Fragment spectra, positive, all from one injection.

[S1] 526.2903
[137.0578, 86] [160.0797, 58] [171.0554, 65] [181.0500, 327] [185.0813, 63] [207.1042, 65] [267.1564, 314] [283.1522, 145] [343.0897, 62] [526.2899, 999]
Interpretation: Candidate ion formulas, none certain: C25H46NNaO7P+ (88% of fragment height). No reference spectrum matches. RT = 168 s

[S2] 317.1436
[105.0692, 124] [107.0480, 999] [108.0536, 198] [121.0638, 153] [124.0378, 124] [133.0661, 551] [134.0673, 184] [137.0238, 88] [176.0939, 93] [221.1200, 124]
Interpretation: Fragments with one fitting formula: 105.0692 C8H9+. No formula scored well. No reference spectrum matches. RT = 194 s

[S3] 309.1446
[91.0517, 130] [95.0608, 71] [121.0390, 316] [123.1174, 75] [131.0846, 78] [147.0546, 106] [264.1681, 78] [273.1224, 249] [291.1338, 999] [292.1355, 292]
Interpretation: Losses from the precursor: H2O to 291.1338, 2 H2O to 273.1224. Ion formula probably C15H21N2O5+. RT = 195 s

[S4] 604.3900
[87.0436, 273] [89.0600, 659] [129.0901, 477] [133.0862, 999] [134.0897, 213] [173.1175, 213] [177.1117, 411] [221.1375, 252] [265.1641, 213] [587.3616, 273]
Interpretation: Losses from the precursor: NH3 to 587.3616. Ion C27H58NO13+, likely [M+NH4]+ of C27H54O13; structure open. Likely class: Organooxygen compounds. RT = 210 s.
Chance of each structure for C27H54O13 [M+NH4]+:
C=CCOCCOCCOCCOCCOCCOCCOCCOCCOCCOCCOCCOCCO: 0.55
not listed: 0.45

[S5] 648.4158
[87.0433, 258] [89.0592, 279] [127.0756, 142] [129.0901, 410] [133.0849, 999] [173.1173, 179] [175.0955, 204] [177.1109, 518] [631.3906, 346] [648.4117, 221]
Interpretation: Losses from the precursor: NH3 to 631.3906. Fragments: 631.3906 C29H59O14+, 129.0901 C7H13O2+. Ion formula probably C29H62NO14+. RT = 214 s.
Chance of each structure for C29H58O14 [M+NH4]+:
C=CCOCCOCCOCCOCCOCCOCCOCCOCCOCCOCCOCCOCCOCCO: 0.14
not listed: 0.86

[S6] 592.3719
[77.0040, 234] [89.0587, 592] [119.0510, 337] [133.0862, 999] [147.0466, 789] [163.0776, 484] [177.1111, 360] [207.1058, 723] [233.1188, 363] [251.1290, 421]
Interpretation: No formula scored well. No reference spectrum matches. RT = 221 s

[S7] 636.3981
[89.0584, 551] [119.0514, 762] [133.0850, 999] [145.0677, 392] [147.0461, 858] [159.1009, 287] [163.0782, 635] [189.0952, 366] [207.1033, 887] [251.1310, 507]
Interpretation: No formula scored well. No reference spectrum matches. RT = 223 s

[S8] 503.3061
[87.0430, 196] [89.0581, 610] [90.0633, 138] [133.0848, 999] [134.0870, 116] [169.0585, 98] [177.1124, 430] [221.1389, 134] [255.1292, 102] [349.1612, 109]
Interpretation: No formula scored well. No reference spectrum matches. RT = 223 s

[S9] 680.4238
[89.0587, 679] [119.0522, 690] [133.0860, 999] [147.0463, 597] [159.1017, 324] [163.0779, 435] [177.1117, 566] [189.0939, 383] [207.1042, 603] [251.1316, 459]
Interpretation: Fragments with one fitting formula: 89.0587 C4H9O2+. Often a marker: 89.0587 (polyethylene glycol unit); isomers are possible. No formula scored well. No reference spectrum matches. RT = 227 s

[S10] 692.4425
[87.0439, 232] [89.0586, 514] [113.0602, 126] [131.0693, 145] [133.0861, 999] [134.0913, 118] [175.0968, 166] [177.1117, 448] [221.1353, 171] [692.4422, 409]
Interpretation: Fragments: 175.0968 C8H15O4+, 131.0693 C6H11O3+, 113.0602 C6H9O2+, 87.0439 C4H7O2+. Ion C31H66NO15+, likely [M+NH4]+ of C31H62O15; structure open. RT = 233 s.
Chance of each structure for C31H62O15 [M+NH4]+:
C=CCOCCOCCOCCOCCOCCOCCOCCOCCOCCOCCOCCOCCOCCOCCO: 0.20
CC(C)(C)OC(=O)CCOCCOCCOCCOCCOCCOCCOCCOCCOCCOCCOCCOCCO: 0.15
OCCOCCOCCOCCOCCOCCOCCOCCOCCOCCOCCOCCOCCOC1CCCCO1: 0.03
not listed: 0.62

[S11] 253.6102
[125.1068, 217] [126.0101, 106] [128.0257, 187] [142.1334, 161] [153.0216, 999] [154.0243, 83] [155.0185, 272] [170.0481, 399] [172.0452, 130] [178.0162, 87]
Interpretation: No formula scored well. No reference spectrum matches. RT = 239 s

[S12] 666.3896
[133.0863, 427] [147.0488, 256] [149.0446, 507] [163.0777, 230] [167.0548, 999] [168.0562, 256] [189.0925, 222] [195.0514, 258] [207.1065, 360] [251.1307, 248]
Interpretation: No formula scored well. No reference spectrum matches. RT = 273 s

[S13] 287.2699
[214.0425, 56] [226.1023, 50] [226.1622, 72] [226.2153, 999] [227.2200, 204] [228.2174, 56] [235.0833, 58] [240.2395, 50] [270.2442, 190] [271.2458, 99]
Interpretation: Losses from the precursor: NH3 to 270.2442. Candidate ion formulas, none certain: C16H35N2O2+ (33% of fragment height). If right, neutral C16H34N2O2, [M+H]+. If C16H35N2O2+: peaks explained: 270.2442 C16H32NO2+, 226.2153 C14H28NO+. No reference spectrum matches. RT = 278 s

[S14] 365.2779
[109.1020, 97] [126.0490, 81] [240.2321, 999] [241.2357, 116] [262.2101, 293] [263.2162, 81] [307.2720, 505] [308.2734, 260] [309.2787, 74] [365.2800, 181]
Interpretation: [M+Na]+ of C19H38N2O3; probably Lauramidopropyl betaine, CCCCCCCCCCCC(=O)NCCC[N+](C)(C)CC(=O)[O-] or a near isomer. This ion alone may not settle the call. RT = 286 s

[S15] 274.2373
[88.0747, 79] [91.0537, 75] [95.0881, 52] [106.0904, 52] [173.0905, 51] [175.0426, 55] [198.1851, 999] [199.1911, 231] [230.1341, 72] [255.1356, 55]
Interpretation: Fragments with one fitting formula: 88.0747 C4H10NO+. Candidate ion formulas, none certain: C15H32NO3+ (28% of fragment height). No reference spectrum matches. RT = 290 s

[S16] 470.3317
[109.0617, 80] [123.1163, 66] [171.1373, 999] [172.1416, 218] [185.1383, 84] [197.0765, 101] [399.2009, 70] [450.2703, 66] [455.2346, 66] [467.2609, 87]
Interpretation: Fragments with one fitting formula: 123.1163 C9H15+. No formula scored well. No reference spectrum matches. RT = 297 s

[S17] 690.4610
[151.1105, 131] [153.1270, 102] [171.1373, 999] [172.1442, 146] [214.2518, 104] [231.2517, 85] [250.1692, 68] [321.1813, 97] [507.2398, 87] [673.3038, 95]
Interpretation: No formula scored well. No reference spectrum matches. RT = 301 s

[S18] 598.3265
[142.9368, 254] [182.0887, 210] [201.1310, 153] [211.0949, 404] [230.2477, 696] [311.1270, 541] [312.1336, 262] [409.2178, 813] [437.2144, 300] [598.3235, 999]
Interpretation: Ion formula probably C29H50NaO11+. The selected precursor is its M+1 isotope peak. RT = 309 s

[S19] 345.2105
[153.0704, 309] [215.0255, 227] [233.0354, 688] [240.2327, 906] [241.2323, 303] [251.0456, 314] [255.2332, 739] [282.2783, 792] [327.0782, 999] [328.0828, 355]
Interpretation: No formula scored well. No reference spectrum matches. RT = 347 s

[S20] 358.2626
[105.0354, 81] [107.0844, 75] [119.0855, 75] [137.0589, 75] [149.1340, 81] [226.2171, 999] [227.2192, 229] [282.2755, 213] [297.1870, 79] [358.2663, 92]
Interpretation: Fragments with one fitting formula: 119.0855 C9H11+. No formula scored well. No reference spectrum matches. RT = 354 s

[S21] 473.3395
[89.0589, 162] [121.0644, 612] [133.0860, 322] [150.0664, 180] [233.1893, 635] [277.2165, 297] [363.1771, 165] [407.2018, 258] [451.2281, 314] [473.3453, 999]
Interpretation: Fragments with one fitting formula: 89.0589 C4H9O2+. Often a marker: 89.0589 (polyethylene glycol unit); isomers are possible. No formula scored well. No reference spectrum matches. RT = 358 s

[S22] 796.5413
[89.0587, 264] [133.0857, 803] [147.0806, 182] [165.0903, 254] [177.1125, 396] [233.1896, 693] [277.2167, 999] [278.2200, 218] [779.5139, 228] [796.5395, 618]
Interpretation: Losses from the precursor: NH3 to 779.5139. Main product ions: 277.2167 C18H29O2+, 233.1896 C16H25O+, 165.0903 C10H13O2+, 89.0587 C4H9O2+. Ion C40H78NO14+, likely [M+NH4]+ of C40H74O14; structure open. RT = 360 s.
Chance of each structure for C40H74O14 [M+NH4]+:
Triton X-100.13, CC(C)(C)CC(C)(C)c1ccc(OCCOCCOCCOCCOCCOCCOCCOCCOCCOCCOCCOCCOCCO)cc1: 0.46
CCCCCCCCc1ccc(OCCOCCOCCOCCOCCOCCOCCOCCOCCOCCOCCOCCOCCO)cc1: 0.13
not listed: 0.41

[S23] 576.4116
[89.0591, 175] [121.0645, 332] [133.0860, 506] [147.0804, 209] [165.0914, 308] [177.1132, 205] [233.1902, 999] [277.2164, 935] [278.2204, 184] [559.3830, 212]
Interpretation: Losses from the precursor: NH3 to 559.3830. Assigned ions: 277.2164 C18H29O2+, 233.1902 C16H25O+. [M+NH4]+ of C30H54O9; best candidate, uncertain: Anapoe-X-114, CC(C)(C)CC(C)(C)c1ccc(OCCOCCOCCOCCOCCOCCOCCOCCO)cc1. RT = 361 s.
Chance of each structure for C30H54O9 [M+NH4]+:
Anapoe-X-114, CC(C)(C)CC(C)(C)c1ccc(OCCOCCOCCOCCOCCOCCOCCOCCO)cc1: 0.59
not listed: 0.41

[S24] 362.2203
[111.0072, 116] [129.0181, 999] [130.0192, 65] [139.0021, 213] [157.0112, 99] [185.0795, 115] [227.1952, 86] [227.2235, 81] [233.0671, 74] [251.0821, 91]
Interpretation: Fragments with one fitting formula: 111.0072 C5H3O3+. No formula scored well. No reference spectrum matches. RT = 373 s

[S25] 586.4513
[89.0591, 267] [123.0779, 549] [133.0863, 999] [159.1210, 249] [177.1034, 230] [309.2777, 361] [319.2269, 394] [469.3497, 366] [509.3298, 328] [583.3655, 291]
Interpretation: Ion formula C29H64NO10+; adduct and structure open. A better scan would help confirm this. RT = 374 s

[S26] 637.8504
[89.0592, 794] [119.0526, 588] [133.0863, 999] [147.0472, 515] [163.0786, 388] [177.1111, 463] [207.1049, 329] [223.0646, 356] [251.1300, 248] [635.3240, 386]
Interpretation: Fragments with one fitting formula: 89.0592 C4H9O2+. Often a marker: 89.0592 (polyethylene glycol unit); isomers are possible. No formula scored well. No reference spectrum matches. RT = 385 s

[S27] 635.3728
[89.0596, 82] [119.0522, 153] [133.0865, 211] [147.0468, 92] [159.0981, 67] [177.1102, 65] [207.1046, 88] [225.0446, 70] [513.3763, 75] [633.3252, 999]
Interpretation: Fragments with one fitting formula: 89.0596 C4H9O2+. No formula scored well. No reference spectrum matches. RT = 385 s

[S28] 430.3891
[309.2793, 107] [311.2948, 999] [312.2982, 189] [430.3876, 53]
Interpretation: [M]+ of C25H52NO4; a weak lead is bis(2-hydroxyethyl)-methyl-(2-octadecanoyloxyethyl)azanium, CCCCCCCCCCCCCCCCCC(=O)OCC[N+](C)(CCO)CCO or something close to it. A better scan would help confirm this. RT = 400 s.
Chance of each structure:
bis(2-hydroxyethyl)-methyl-(2-octadecanoyloxyethyl)azanium, CCCCCCCCCCCCCCCCCC(=O)OCC[N+](C)(CCO)CCO as [M]+: 0.54
2-(2-prop-2-enoxyethoxy)ethyl octadecanoate, C=CCOCCOCCOC(=O)CCCCCCCCCCCCCCCCC as [M+NH4]+: 0.03
2-[2-[2-(methylamino)ethoxy]ethoxy]ethyl octadecanoate, CCCCCCCCCCCCCCCCCC(=O)OCCOCCOCCNC as [M+H]+: 0.03
not listed: 0.40

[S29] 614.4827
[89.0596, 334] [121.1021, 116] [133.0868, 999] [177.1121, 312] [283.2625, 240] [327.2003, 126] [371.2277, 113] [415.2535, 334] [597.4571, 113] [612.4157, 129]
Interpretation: Losses from the precursor: NH3 to 597.4571. Main product ions: 415.2535 C18H39O10+, 283.2625 C18H35O2+, 89.0596 C4H9O2+. Ion formula probably C31H68NO10+. RT = 407 s.
Chance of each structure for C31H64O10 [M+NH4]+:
CCCCCCCCCCCCCOCCOCCOCCOCCOCCOCCOCCOCCOCCO: 0.20
CC(C)CCCCCCCCCCOCCOCCOCCOCCOCCOCCOCCOCCOCCO: 0.04
not listed: 0.76

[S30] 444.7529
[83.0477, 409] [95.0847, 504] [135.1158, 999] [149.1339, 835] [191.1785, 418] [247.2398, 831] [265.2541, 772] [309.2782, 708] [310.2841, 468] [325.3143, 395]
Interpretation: No formula scored well. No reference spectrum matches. RT = 412 s

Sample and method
Sample origin: Homo sapiens
Acquired on: maXis
Study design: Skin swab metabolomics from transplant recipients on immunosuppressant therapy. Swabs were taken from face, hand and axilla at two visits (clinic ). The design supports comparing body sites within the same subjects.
Treatment: immunosuppressant therapy after organ transplant
Clinical group: transplant recipients, chronic illness
Time: clinic visit
Material: hand skin swab
Extract: methanol 100%
Method: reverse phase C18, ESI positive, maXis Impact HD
Side: Right
Title: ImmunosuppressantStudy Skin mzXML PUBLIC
